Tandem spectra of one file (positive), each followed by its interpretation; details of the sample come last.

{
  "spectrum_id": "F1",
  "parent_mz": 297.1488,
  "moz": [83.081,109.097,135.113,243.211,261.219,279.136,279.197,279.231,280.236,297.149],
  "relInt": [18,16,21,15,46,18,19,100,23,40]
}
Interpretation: Ion formula probably C19H21O3+. This scan alone may not settle the call. Some main peaks are unassigned, so the spectrum may be mixed. RT = 3.8 min

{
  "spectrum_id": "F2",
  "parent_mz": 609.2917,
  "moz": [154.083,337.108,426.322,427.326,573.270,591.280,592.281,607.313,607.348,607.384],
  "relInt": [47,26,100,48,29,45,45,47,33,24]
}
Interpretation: Mass differences fit H2O to 591.280, 2 H2O to 573.270. RT = 4.1 min

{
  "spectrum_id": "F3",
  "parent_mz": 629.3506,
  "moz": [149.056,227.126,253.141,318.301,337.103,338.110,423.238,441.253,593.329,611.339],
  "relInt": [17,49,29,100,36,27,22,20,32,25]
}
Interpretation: Mass differences fit H2O to 611.339, 2 H2O to 593.329. Candidate ion formulas, none certain: C37H46FN4O4+, score 0.79. The first would be C37H45FN4O4 as [M+H]+. Under C37H46FN4O4+: assigned ions: 611.339 C37H44FN4O3+, 593.329 C37H42FN4O2+, 149.056 C4H9N2O4+. RT = 4.1 min

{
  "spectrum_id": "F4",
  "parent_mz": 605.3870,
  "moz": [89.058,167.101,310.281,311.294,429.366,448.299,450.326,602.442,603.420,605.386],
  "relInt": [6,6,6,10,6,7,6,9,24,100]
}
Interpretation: Fragments with one fitting formula: 89.058 C4H9O2+. RT = 5.6 min

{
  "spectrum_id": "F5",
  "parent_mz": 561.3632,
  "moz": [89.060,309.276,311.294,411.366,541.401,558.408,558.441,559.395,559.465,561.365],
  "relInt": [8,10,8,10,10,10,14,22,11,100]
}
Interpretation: Fragments with one fitting formula: 89.060 C4H9O2+. RT = 5.6 min

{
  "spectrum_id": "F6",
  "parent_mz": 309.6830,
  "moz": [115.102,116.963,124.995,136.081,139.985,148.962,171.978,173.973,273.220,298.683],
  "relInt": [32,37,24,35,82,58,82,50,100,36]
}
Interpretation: Unassigned. RT = 5.9 min

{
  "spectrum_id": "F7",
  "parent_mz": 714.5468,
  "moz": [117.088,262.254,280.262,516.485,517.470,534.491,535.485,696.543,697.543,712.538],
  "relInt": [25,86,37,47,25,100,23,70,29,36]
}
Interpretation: Likely the lipid HexCer 34:2;O3 (C40H75NO9, [M+H]+). RT = 6.1 min.
Peak assignments: 262.254 = C18H32N+ | 280.262 = C18H34NO+ | 534.491 = C34H64NO3+ | 535.485 = C38H63O+ | 696.543 = C40H74NO8+

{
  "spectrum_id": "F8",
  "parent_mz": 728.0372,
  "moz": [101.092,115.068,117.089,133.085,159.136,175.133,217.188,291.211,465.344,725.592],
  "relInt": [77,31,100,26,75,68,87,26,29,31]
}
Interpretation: Unknown. RT = 6.8 min

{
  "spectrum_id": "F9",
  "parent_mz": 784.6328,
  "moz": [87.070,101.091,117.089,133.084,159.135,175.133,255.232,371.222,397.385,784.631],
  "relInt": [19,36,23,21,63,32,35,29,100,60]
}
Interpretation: No annotation. RT = 7.2 min

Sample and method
Organism or sample type: Homo sapiens
MS platform: maXis
Material: skin
Clinical group: healthy
Dataset: DrugMetabolism
Repository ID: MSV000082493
